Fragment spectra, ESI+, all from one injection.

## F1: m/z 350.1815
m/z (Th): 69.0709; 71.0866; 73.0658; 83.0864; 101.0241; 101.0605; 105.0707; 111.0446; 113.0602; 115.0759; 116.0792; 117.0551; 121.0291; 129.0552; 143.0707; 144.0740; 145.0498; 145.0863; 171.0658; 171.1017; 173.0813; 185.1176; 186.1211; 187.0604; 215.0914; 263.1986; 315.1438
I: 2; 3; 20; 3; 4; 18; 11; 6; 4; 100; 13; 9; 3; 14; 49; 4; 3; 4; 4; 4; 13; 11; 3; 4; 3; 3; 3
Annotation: C15H28NO8+; most likely C15H24O8 as [M+NH4]+. No structure assigned. Eluted at 7.8 min.
Peak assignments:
- 73.0658: C4H9O+
- 101.0241: C4H5O3+
- 101.0605: C5H9O2+
- 105.0707: C8H9+
- 111.0446: C6H7O2+
- 115.0759: C6H11O2+
- 117.0551: C5H9O3+
- 129.0552: C6H9O3+
- 145.0863: C7H13O3+
- 171.0658: C8H11O4+
- 173.0813: C8H13O4+
- 185.1176: C10H17O3+

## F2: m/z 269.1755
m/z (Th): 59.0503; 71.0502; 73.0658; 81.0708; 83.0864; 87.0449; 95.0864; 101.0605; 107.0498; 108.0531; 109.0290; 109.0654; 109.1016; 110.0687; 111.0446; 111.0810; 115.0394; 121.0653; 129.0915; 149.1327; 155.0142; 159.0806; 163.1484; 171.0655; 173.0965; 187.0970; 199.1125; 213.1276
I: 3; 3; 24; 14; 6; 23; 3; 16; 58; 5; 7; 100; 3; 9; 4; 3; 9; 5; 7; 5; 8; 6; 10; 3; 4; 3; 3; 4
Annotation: C15H25O4+; most likely C15H24O4 as [M+H]+. No structure assigned. Eluted at 7.8 min.
Peak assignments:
- 73.0658: C4H9O+
- 81.0708: C6H9+
- 83.0864: C6H11+
- 87.0449: C4H7O2+
- 101.0605: C5H9O2+
- 107.0498: C7H7O+
- 109.0290: C6H5O2+
- 109.0654: C7H9O+
- 111.0446: C6H7O2+
- 115.0394: C5H7O3+
- 121.0653: C8H9O+
- 129.0915: C7H13O2+
- 149.1327: C11H17+
- 163.1484: C12H19+
- 173.0965: C12H13O+

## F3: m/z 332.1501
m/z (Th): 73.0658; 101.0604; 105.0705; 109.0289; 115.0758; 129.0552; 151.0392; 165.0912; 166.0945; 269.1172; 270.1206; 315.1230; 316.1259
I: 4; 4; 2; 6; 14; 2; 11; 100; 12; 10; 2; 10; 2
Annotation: Tentative composition C18H22NO5+. Eluted at 7.8 min.
Peak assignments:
- 109.0289: C6H5O2+
- 115.0758: C6H11O2+
- 151.0392: C8H7O3+
- 165.0912: C10H13O2+
- 269.1172: C17H17O3+
- 315.1230: C18H19O5+

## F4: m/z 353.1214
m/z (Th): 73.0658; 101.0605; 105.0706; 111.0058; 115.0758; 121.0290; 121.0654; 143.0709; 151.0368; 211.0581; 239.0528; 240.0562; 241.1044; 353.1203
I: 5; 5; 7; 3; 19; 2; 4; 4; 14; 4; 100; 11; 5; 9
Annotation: Tentative composition C15H22NaO8+. Eluted at 7.9 min.
Peak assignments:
- 73.0658: C4H9O+
- 101.0605: C5H9O2+
- 105.0706: C8H9+
- 115.0758: C6H11O2+
- 151.0368: C6H8NaO3+
- 239.0528: C9H12NaO6+
- 241.1044: C10H18NaO5+
- 353.1203: C15H22NaO8+ precursor

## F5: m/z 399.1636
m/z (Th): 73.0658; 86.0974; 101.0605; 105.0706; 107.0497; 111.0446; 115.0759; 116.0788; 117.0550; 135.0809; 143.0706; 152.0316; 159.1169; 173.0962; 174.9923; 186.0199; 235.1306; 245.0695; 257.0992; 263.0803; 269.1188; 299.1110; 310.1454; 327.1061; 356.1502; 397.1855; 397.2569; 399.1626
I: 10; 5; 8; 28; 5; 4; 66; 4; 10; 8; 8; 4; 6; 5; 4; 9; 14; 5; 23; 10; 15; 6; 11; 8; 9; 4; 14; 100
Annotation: Low-mass fragments fit 159.1169 C12H15+, 117.0550 C5H9O3+, 115.0759 C6H11O2+, 111.0446 C6H7O2+, 107.0497 C7H7O+, 105.0706 C8H9+, 101.0605 C5H9O2+, 86.0974 C5H12N+, 73.0658 C4H9O+. Eluted at 7.9 min.

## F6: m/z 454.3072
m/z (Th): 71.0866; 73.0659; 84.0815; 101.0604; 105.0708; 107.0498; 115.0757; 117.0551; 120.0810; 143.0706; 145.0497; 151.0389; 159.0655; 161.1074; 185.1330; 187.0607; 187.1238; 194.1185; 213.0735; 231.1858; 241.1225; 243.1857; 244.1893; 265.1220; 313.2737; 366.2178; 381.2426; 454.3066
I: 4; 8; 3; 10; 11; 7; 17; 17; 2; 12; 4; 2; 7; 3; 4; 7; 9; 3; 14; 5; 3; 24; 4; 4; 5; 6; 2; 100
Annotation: Low-mass fragments fit 161.1074 C10H13N2+, 120.0810 C8H10N+, 117.0551 C5H9O3+, 107.0498 C7H7O+, 105.0708 C8H9+, 101.0604 C5H9O2+, 84.0815 C5H10N+, 73.0659 C4H9O+, 71.0866 C5H11+. Eluted at 7.9 min.

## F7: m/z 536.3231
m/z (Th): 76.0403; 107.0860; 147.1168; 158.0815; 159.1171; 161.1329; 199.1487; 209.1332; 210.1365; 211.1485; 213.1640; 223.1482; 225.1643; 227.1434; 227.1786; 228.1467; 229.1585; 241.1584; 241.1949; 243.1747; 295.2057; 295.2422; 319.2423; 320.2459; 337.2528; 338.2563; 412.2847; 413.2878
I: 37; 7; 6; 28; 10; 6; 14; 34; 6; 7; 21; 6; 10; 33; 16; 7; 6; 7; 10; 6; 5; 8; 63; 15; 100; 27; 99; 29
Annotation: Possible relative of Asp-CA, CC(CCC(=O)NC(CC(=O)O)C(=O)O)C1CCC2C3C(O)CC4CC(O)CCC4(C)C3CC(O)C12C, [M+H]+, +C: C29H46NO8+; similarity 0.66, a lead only. Low-mass fragments fit 161.1329 C12H17+, 159.1171 C12H15+, 147.1168 C11H15+, 107.0860 C8H11+, 76.0403 C2H6NO2+. Eluted at 7.9 min.

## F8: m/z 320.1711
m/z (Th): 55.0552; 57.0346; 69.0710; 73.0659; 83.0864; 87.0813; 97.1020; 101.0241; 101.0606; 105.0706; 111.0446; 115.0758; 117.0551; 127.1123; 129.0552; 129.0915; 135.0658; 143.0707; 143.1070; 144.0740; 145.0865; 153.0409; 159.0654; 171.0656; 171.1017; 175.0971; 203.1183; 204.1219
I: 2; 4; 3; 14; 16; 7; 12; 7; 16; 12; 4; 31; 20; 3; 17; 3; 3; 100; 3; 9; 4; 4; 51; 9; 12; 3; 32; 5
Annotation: Tentative composition C14H26NO7+. Eluted at 7.9 min.
Peak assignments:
- 73.0659: C4H9O+
- 83.0864: C6H11+
- 87.0813: C5H11O+
- 97.1020: C7H13+
- 101.0241: C4H5O3+
- 101.0606: C5H9O2+
- 105.0706: C8H9+
- 111.0446: C6H7O2+
- 115.0758: C6H11O2+
- 117.0551: C5H9O3+
- 129.0552: C6H9O3+
- 153.0409: C4H9O6+
- 159.0654: C7H11O4+
- 171.0656: C8H11O4+
- 171.1017: C9H15O3+

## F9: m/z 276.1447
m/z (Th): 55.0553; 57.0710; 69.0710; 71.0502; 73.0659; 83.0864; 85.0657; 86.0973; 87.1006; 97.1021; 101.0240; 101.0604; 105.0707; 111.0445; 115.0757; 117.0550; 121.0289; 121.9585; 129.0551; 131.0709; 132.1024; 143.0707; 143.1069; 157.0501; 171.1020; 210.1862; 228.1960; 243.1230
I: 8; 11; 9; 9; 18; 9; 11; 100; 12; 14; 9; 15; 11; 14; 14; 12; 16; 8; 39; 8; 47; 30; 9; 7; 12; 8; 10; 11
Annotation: Tentative composition C12H22NO6+. This ion alone may not settle the call. Eluted at 7.9 min.
Peak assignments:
- 55.0553: C4H7+
- 57.0710: C4H9+
- 69.0710: C5H9+
- 71.0502: C4H7O+
- 73.0659: C4H9O+
- 83.0864: C6H11+
- 85.0657: C5H9O+
- 86.0973: C5H12N+
- 97.1021: C7H13+
- 101.0240: C4H5O3+
- 101.0604: C5H9O2+
- 105.0707: C8H9+
- 111.0445: C6H7O2+
- 115.0757: C6H11O2+
- 117.0550: C5H9O3+
- 121.0289: C7H5O2+
- 129.0551: C6H9O3+
- 131.0709: C6H11O3+
- 132.1024: C6H14NO2+
- 143.1069: C8H15O2+
- 157.0501: C7H9O4+
- 171.1020: C9H15O3+

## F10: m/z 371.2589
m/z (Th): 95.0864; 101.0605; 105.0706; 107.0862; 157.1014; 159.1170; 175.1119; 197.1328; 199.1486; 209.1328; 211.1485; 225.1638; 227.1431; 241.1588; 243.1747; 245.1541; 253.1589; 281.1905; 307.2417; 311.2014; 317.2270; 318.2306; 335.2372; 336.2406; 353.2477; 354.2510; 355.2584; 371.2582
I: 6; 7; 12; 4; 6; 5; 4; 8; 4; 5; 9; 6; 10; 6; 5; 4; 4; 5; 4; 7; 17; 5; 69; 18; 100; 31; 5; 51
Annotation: C24H35O3+; most likely C24H38O5 as [M+H-2H2O]+. No structure assigned. Class: Steroids and steroid derivatives. Eluted at 7.9 min.
Peak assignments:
- 95.0864: C7H11+
- 101.0605: C5H9O2+
- 105.0706: C8H9+
- 107.0862: C8H11+
- 157.1014: C12H13+
- 159.1170: C12H15+
- 175.1119: C12H15O+
- 197.1328: C15H17+
- 199.1486: C15H19+
- 209.1328: C16H17+
- 211.1485: C16H19+
- 225.1638: C17H21+
- 227.1431: C16H19O+
- 241.1588: C17H21O+
- 243.1747: C17H23O+
- 245.1541: C16H21O2+
- 253.1589: C18H21O+
- 281.1905: C20H25O+
- 307.2417: C23H31+
- 311.2014: C21H27O2+
- 317.2270: C24H29+
- 335.2372: C24H31O+
- 353.2477: C24H33O2+
- 371.2582: C24H35O3+ precursor
Structure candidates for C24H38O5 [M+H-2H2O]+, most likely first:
- CC(CCC(=O)O)C1CCC2C3C(=CC(O)C12C)C1(C)CCC(O)CC1CC3O 0.12
- CC(CCC(=O)O)C1CCC2C3C(=O)C(O)C4CC(O)CCC4(C)C3CCC12C 0.10
- CC(CCC(=O)O)C1CCC2C3C(O)C=C4CC(O)CCC4(C)C3C(O)CC12C 0.03
- none of these 0.75

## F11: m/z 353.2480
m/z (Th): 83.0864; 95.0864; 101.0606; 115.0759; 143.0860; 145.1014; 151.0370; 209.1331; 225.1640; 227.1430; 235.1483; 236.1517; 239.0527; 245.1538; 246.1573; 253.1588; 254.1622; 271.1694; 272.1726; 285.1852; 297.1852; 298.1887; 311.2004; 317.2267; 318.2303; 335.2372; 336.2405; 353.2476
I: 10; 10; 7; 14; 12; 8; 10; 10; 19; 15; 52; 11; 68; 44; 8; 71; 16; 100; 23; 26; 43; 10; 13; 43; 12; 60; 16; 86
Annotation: Composition C24H33O2+; not identified further. This scan alone may not settle the call. Eluted at 7.9 min.
Peak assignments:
- 83.0864: C6H11+
- 95.0864: C7H11+
- 101.0606: C5H9O2+
- 115.0759: C6H11O2+
- 143.0860: C11H11+
- 145.1014: C11H13+
- 209.1331: C16H17+
- 225.1640: C17H21+
- 227.1430: C16H19O+
- 235.1483: C18H19+
- 245.1538: C16H21O2+
- 253.1588: C18H21O+
- 271.1694: C18H23O2+
- 285.1852: C19H25O2+
- 297.1852: C20H25O2+
- 311.2004: C21H27O2+
- 317.2267: C24H29+
- 335.2372: C24H31O+
- 353.2476: C24H33O2+ precursor

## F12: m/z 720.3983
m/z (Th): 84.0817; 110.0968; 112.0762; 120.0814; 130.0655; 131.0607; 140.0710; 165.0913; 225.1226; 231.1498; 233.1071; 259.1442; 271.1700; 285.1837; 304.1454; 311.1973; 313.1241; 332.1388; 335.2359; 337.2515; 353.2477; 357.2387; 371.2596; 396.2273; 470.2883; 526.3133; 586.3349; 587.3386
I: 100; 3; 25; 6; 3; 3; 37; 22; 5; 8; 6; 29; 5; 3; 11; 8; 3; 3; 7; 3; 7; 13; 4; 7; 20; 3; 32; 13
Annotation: Low-mass fragments fit 120.0814 C8H10N+, 84.0817 C5H10N+. Possible markers: 84.0817 (lysine or pipecolate immonium). Eluted at 7.9 min.

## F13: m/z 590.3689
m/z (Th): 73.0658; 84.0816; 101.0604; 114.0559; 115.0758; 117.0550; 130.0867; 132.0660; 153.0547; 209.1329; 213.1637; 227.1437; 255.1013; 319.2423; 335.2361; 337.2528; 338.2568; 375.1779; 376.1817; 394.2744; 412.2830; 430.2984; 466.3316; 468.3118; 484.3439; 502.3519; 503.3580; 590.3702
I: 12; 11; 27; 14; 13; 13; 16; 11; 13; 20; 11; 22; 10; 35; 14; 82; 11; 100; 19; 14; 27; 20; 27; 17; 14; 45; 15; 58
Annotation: C33H52NO8+; most likely C33H51NO8 as [M+H]+. No structure assigned. Eluted at 8.0 min.
Peak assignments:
- 73.0658: C4H9O+
- 84.0816: C5H10N+
- 101.0604: C5H9O2+
- 114.0559: C5H8NO2+
- 115.0758: C6H11O2+
- 117.0550: C5H9O3+
- 130.0867: C6H12NO2+
- 132.0660: C5H10NO3+
- 153.0547: C8H9O3+
- 209.1329: C16H17+
- 213.1637: C16H21+
- 227.1437: C16H19O+
- 255.1013: C16H15O3+
- 319.2423: C24H31+
- 337.2528: C24H33O+
- 394.2744: C26H36NO2+
- 412.2830: C23H40O6+•
- 430.2984: C26H40NO4+
- 466.3316: C30H44NO3+
- 468.3118: C29H42NO4+
- 484.3439: C30H46NO4+
- 590.3702: C33H52NO8+ precursor

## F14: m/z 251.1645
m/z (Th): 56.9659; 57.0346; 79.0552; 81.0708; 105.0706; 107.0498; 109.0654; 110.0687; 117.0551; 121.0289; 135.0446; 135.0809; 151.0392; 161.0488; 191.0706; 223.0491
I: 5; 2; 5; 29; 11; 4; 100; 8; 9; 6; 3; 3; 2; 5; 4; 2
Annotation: C15H23O3+; most likely C15H22O3 as [M+H]+. No structure assigned. Eluted at 8.0 min.
Peak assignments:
- 79.0552: C6H7+
- 81.0708: C6H9+
- 105.0706: C8H9+
- 109.0654: C7H9O+
- 117.0551: C5H9O3+
- 121.0289: C7H5O2+

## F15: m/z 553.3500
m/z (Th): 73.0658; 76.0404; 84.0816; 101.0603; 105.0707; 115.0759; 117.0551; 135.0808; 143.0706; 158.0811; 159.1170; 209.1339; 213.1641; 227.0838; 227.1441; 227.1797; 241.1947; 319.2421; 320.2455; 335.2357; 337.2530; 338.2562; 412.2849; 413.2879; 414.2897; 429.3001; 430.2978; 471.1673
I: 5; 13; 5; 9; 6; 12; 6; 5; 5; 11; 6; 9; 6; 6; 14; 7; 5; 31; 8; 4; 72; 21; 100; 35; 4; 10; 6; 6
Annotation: Tentative composition C29H49N2O8+. Eluted at 8.0 min.
Peak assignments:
- 73.0658: C4H9O+
- 76.0404: C2H6NO2+
- 84.0816: C5H10N+
- 101.0603: C5H9O2+
- 105.0707: C8H9+
- 115.0759: C6H11O2+
- 117.0551: C5H9O3+
- 135.0808: C9H11O+
- 158.0811: C7H12NO3+
- 159.1170: C12H15+
- 209.1339: C16H17+
- 213.1641: C16H21+
- 227.1441: C16H19O+
- 227.1797: C17H23+
- 241.1947: C18H25+
- 335.2357: C19H31N2O3+
- 412.2849: C26H38NO3+
- 429.3001: C27H41O4+
- 430.2978: C26H40NO4+

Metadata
Species: Fusarium fujikuroi
MS platform: Q Exactive
Material: culture extract
Treatment: unconditioned medium control
Medium: high-nitrogen ICI medium (60 mM NH4NO3)
Title: Fusarium
Repository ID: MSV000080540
